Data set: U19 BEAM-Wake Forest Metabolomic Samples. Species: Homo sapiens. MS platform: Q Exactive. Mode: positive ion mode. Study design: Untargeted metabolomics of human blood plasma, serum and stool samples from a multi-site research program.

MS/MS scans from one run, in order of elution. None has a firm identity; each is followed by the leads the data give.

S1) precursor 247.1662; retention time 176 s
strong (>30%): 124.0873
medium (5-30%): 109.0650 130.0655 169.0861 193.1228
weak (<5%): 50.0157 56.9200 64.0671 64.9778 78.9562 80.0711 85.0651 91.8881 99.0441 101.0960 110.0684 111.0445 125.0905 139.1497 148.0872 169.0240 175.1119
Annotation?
Ion formula probably C12H19N6+. This scan alone may not settle the call. Confidence 0.88.
Peak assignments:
  124.0873 C6H10N3+
  130.0655 C9H8N+
  148.0872 C8H10N3+

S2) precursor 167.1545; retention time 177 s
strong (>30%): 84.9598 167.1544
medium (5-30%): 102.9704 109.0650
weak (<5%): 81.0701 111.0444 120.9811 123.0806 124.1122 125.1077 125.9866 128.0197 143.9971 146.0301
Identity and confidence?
Ion formula probably C10H19N2+. The call may need more than this one scan. Some main peaks are unassigned, so the spectrum may be mixed.

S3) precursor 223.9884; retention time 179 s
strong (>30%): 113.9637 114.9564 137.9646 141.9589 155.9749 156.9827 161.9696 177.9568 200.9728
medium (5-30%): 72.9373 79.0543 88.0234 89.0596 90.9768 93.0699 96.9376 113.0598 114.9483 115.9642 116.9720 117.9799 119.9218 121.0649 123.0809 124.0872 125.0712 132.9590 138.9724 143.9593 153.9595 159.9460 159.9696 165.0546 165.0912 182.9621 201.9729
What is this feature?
Reads as inorganic or metal-containing ion. Confidence 0.80.

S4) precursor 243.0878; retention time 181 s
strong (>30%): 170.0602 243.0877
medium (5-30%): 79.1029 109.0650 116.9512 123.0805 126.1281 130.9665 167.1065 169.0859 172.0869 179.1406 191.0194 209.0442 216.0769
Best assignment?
[M+H]+ of C12H10N4O2; best candidate, uncertain: lumichrome, Cc1cc2nc3[nH]c(=O)[nH]c(=O)c3nc2cc1C. Likely class: Pteridines and derivatives. Confidence 0.63.
Possible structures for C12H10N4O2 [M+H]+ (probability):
  lumichrome, Cc1cc2nc3[nH]c(=O)[nH]c(=O)c3nc2cc1C, p=0.63
  8,9-dimethyl-1H-pyrimido[5,4-c]cinnoline-2,4-dione, Cc1cc2nnc3c(=O)[nH]c(=O)[nH]c3c2cc1C, p=0.06
  6,9-dimethyl-1H-benzo[g]pteridine-2,4-dione, Cc1ccc(C)c2nc3c(=O)[nH]c(=O)[nH]c3nc12, p=0.03
  none of these, p=0.28
Peak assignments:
  170.0602 C11H8NO+
  172.0869 C10H10N3+
  216.0769 C11H10N3O2+
  243.0877 C12H11N4O2+ (precursor)

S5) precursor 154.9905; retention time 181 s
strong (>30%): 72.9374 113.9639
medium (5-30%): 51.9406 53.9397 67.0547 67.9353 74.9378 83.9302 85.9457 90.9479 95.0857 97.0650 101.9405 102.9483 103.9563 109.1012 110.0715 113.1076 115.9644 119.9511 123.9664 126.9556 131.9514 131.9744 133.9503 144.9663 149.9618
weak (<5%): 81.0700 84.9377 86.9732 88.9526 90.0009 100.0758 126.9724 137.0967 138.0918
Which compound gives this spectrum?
Reads as inorganic or metal-containing ion. Confidence 0.80.

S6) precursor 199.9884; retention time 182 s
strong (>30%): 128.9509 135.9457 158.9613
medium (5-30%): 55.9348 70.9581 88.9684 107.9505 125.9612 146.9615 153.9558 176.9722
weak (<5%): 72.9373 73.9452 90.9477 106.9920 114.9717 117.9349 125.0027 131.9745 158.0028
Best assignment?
Reads as inorganic or metal-containing ion. Confidence 0.80.

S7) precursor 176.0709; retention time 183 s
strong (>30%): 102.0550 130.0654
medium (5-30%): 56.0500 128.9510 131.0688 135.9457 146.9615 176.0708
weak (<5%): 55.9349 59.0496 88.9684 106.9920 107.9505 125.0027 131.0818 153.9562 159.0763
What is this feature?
[M+H]+ of C10H9NO2, probably Indole-3-acetic acid, O=C(O)Cc1c[nH]c2ccccc12. Confidence 0.86.
Possible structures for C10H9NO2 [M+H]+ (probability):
  Indole-3-acetic acid, O=C(O)Cc1c[nH]c2ccccc12, p=0.86
  none of these, p=0.14
Peak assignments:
  56.0500 C3H6N+
  130.0654 C9H8N+ indolylmethyl (quinolinium)
  176.0708 C10H10NO2+ (precursor)

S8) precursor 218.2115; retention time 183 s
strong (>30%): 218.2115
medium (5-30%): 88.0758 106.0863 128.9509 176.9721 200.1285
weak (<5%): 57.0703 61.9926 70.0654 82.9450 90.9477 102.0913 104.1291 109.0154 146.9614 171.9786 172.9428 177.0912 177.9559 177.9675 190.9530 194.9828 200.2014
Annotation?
Composition C12H28NO2+; not identified further.

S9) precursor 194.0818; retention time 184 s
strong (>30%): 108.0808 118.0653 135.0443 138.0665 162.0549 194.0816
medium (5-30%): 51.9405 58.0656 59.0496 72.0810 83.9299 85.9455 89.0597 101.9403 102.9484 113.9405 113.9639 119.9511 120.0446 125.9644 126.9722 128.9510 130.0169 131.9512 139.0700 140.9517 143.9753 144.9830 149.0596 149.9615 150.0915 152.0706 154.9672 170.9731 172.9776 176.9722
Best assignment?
Ion formula probably C10H12NO3+. This scan alone may not settle the call.

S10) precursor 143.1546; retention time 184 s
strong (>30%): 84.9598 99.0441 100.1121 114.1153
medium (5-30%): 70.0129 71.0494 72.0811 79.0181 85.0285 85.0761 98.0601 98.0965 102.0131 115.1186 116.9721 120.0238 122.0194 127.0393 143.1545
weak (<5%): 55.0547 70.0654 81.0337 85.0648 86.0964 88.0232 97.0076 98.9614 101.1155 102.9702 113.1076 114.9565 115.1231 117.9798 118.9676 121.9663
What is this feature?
Ion C8H19N2+, likely [M+H]+ of C8H18N2; structure open. Confidence 0.85.
Peak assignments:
  72.0811 C4H10N+
  85.0761 C4H9N2+
  98.0965 C6H12N+
  100.1121 C6H14N+
  143.1545 C8H19N2+ (precursor)

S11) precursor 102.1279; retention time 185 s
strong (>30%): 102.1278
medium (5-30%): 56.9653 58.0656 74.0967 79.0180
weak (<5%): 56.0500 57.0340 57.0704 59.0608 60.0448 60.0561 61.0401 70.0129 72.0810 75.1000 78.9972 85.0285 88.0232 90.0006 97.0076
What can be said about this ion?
Ion C6H16N+, likely [M+H]+ of C6H15N; structure open.

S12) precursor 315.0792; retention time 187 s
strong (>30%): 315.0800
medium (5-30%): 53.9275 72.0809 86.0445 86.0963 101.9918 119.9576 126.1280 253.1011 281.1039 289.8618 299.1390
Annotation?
Ion formula probably C10H16N2NaO8+. This scan alone may not settle the call.

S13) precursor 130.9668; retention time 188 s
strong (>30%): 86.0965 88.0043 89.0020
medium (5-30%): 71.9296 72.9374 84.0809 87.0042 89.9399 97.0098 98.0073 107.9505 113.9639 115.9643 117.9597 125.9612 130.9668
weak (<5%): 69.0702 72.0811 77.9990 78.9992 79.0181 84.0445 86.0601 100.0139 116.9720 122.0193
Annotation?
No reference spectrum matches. No confident formula.

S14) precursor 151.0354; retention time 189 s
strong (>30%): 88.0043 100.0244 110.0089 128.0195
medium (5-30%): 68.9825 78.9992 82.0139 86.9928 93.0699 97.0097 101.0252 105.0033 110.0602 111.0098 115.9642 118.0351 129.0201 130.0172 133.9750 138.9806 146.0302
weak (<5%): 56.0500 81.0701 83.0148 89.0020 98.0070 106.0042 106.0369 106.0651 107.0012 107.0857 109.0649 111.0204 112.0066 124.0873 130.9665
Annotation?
Probably not a sample metabolite as such: magnesium adduct ion, MgC5H7N2O2+. Confidence 0.79.

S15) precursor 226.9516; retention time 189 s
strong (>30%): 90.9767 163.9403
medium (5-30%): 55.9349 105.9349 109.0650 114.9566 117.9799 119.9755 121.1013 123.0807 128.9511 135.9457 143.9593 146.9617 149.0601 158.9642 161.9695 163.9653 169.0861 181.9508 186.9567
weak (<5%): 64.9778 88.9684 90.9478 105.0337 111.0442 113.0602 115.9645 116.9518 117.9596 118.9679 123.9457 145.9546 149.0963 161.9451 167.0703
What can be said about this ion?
Reads as inorganic or metal-containing ion. This scan alone may not settle the call. Confidence 0.78.

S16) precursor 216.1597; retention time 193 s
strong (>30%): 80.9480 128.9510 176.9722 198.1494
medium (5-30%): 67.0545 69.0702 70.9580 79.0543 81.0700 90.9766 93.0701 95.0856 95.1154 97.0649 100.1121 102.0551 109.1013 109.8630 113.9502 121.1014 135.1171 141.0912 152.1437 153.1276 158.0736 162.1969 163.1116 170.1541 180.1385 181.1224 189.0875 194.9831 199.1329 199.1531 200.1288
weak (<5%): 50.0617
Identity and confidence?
Composition C11H22NO3+; not identified further. Confidence 0.92.
Peak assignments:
  67.0545 C5H7+
  69.0702 C5H9+
  79.0543 C6H7+
  81.0700 C6H9+
  93.0701 C7H9+
  95.0856 C7H11+
  97.0649 C6H9O+
  100.1121 C6H14N+
  102.0551 C4H8NO2+
  109.1013 C8H13+
  121.1014 C9H13+
  135.1171 C10H15+
  141.0912 C8H13O2+
  152.1437 C10H18N+
  153.1276 C10H17O+
  163.1116 C11H15O+
  170.1541 C10H20NO+
  180.1385 C11H18NO+
  181.1224 C11H17O2+
  198.1494 C11H20NO2+
  199.1329 C11H19O3+
  200.1288 C10H18NO3+
